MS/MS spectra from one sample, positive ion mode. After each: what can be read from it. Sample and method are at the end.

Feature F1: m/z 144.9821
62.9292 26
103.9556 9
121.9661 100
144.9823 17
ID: Reads as inorganic or metal-containing ion. It comes off at 11.6 min.

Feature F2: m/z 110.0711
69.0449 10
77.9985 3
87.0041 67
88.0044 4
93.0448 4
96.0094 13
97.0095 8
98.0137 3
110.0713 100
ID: Likely formula C5H7N3 ([M+H]+, ion C5H8N3+). It comes off at 11.7 min.

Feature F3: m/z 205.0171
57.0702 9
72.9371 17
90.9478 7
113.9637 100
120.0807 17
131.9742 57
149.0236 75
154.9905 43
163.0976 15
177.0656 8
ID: Reads as inorganic or metal-containing ion. This scan alone may not settle the call. It comes off at 11.6 min.

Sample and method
Organism: Ruegeria arenilitoris
MS platform: Q Exactive Plus
Preparation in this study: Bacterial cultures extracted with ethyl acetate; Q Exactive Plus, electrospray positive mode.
Method: Q Exactive Plus, positive ESI
Extract: ethyl acetate
Material: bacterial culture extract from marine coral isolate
Title: 18 Bacterial Strains 03092020
